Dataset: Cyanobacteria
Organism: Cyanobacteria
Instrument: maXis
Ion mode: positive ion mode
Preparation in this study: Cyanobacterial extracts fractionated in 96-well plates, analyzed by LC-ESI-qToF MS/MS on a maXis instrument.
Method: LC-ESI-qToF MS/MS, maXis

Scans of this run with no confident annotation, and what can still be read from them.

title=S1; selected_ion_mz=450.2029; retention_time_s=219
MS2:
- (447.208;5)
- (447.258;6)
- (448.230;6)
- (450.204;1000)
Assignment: Ion formula probably C25H28N3O5+.

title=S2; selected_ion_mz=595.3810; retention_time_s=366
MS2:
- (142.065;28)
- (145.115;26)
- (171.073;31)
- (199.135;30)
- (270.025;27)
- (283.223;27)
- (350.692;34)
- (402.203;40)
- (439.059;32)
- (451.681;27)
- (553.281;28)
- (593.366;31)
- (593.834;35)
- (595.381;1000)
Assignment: Ion formula probably C31H56NaO9+. This ion alone may not settle the call.

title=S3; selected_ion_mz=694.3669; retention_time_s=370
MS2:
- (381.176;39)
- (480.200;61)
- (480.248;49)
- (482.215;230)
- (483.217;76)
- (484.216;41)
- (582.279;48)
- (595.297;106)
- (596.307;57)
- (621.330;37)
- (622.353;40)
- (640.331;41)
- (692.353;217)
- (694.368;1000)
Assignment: [M+Na]+ of C36H53N3O9; a weak lead is palmyramide A, CCCC1OC(=O)C(C(C)C)N=C(O)C(C(C)C)N(C)C(=O)C2CCCN2C(=O)C(Cc2ccccc2)OC(=O)C(C)OC(=O)C1(C)C or something close to it.
Possible structures for C36H53N3O9 [M+Na]+ (probability): palmyramide A, CCCC1OC(=O)C(C(C)C)N=C(O)C(C(C)C)N(C)C(=O)C2CCCN2C(=O)C(Cc2ccccc2)OC(=O)C(C)OC(=O)C1(C)C, p=0.43; not listed, p=0.57

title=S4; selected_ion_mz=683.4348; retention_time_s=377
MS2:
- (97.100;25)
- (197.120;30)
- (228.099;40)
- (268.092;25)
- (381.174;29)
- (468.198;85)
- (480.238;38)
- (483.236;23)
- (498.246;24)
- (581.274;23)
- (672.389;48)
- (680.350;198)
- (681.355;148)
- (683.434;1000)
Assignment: Ion formula probably C35H64NaO11+. This ion alone may not settle the call.

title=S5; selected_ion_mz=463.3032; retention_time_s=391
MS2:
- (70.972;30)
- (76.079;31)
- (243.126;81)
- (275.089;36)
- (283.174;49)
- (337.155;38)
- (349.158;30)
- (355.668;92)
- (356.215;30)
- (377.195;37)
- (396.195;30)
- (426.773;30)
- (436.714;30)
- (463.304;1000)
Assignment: Ion formula probably C25H44NaO6+. This ion alone may not settle the call.

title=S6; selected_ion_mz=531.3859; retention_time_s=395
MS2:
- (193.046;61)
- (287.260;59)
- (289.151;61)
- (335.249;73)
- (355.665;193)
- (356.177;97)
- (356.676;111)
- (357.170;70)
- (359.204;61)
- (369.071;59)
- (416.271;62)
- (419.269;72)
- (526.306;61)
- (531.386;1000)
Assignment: Ion formula probably C27H56NaO8+. This ion alone may not settle the call.

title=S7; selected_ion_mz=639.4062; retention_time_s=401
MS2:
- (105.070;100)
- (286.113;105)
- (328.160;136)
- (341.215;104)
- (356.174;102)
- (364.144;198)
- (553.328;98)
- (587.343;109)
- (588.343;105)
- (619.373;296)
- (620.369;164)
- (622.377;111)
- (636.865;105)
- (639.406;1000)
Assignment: Ion formula probably C33H60NaO10+. This ion alone may not settle the call.

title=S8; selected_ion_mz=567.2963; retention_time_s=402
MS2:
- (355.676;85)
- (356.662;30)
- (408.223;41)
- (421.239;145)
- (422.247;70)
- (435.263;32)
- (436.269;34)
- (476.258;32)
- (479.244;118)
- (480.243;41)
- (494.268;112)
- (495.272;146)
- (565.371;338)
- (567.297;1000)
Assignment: C34H39N4O4+; most likely C34H38N4O4 as [M+H]+. No structure assigned. Class: Tetrapyrroles and derivatives. A better scan would help confirm this.
Fragment ions: 421.239 C28H29N4+ (loss of C6H10O4); 435.263 C27H35N2O3+ (loss of C7H4N2O); 479.244 C30H31N4O2+ (loss of C4H8O2); 494.268 C33H36NO3+ (loss of CH3N3O); 495.272 C31H35N4O2+ (loss of C3H4O2); 567.297 C34H39N4O4+ precursor

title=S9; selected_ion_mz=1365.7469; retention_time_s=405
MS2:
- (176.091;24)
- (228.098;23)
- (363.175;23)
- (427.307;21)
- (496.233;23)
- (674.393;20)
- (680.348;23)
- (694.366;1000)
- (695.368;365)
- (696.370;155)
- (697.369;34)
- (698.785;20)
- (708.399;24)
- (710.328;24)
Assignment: Ion formula probably C72H106N6NaO18+. This ion alone may not settle the call. Some main peaks are unassigned, so the spectrum may be mixed.

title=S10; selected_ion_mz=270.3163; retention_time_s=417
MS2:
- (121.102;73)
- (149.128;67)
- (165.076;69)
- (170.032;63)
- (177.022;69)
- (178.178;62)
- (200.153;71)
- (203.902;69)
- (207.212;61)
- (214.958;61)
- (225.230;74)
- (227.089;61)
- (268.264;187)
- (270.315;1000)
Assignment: Ion formula probably C18H40N+. A better scan would help confirm this.

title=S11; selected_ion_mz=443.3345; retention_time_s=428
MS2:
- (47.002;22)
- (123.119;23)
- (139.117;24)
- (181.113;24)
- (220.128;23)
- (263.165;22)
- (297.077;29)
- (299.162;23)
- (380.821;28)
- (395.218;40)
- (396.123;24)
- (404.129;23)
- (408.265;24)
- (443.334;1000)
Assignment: Composition C23H48NaO6+; not identified further. This ion alone may not settle the call.

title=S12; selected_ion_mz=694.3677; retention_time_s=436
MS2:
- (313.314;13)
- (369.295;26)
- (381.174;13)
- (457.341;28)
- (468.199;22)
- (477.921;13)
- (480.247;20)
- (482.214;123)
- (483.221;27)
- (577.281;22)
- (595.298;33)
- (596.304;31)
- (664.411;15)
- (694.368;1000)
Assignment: Likely palmyramide A, CCCC1OC(=O)C(C(C)C)N=C(O)C(C(C)C)N(C)C(=O)C2CCCN2C(=O)C(Cc2ccccc2)OC(=O)C(C)OC(=O)C1(C)C or a close isomer (C36H53N3O9, [M+Na]+).
Fragment ions: 313.314 C20H41O2+; 369.295 C20H42NaO4+; 694.368 C36H53N3NaO9+ precursor
Possible structures for C36H53N3O9 [M+Na]+ (probability): palmyramide A, CCCC1OC(=O)C(C(C)C)N=C(O)C(C(C)C)N(C)C(=O)C2CCCN2C(=O)C(Cc2ccccc2)OC(=O)C(C)OC(=O)C1(C)C, p=0.43; not listed, p=0.57

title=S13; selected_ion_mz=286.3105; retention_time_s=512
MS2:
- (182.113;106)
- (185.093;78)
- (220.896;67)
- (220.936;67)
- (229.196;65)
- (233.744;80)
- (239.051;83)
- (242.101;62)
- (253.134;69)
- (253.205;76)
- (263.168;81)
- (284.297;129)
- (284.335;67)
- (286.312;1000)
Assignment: Ion formula probably C18H40NO+.

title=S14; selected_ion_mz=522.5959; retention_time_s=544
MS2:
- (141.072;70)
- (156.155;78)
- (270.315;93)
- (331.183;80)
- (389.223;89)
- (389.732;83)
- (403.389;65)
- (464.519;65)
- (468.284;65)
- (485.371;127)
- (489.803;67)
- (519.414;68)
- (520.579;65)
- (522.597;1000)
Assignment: Ion formula probably C36H76N+. A better scan would help confirm this.

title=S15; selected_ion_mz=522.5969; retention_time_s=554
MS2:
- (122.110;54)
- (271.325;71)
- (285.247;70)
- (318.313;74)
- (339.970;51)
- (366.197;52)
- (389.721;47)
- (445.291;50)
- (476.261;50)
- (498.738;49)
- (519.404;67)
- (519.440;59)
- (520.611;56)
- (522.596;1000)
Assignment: Ion formula probably C36H76N+.

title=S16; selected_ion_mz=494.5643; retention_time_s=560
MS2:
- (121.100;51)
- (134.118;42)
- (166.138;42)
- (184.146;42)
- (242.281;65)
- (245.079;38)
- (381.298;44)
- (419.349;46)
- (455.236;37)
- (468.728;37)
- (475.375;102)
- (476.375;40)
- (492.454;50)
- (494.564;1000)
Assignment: Ion formula probably C34H72N+. A better scan would help confirm this.

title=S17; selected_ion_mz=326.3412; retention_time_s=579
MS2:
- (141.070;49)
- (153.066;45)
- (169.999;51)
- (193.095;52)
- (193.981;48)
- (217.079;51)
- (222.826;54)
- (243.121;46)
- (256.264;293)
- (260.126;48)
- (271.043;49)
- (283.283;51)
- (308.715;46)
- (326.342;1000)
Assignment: Composition C21H44NO+; not identified further. A better scan would help confirm this.

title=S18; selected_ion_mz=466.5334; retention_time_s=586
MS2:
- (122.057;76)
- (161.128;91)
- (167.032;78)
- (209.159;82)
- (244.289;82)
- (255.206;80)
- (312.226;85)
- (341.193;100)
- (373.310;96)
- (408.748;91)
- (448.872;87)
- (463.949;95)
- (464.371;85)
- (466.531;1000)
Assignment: Ion formula probably C32H68N+. A better scan would help confirm this.

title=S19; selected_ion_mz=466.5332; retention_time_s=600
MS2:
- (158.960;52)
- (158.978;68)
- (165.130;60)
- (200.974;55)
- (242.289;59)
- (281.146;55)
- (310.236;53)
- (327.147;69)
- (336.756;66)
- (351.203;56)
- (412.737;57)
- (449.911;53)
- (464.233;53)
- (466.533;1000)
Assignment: Ion formula probably C32H68N+. A better scan would help confirm this.

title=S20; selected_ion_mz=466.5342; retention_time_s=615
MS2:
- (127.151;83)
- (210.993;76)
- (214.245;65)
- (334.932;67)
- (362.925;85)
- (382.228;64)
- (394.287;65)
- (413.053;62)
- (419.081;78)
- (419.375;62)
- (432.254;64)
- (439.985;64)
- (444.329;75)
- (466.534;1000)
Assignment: Ion formula probably C32H68N+. A better scan would help confirm this.

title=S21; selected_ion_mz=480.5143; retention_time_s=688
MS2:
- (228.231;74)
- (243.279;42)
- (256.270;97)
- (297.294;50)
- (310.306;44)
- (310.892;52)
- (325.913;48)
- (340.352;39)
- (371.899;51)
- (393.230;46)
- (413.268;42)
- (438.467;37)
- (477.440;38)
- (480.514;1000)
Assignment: Ion formula probably C32H66NO+. A better scan would help confirm this.

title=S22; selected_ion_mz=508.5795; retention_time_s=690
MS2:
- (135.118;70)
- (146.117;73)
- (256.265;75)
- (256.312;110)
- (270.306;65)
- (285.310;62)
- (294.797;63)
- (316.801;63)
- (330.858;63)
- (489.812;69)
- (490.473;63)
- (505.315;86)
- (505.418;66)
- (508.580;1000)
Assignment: Ion formula probably C35H74N+. A better scan would help confirm this.

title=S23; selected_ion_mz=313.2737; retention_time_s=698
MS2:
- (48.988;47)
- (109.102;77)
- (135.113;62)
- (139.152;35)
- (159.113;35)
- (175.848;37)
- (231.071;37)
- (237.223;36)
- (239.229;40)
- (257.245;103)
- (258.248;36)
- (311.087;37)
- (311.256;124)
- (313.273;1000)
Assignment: Ion formula probably C19H37O3+. The call may need more than this one scan.

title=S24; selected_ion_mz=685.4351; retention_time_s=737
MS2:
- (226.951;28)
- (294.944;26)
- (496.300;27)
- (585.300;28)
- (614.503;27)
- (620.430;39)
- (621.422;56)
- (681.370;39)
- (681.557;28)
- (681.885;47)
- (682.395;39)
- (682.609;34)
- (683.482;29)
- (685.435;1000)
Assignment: Ion formula probably C42H63NaO4P+. This ion alone may not settle the call.

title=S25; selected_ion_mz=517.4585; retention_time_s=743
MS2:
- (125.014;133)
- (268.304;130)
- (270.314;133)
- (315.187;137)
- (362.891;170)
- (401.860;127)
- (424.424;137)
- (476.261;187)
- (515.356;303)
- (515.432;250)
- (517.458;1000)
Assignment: Composition C32H62NaO3+; not identified further. This ion alone may not settle the call.
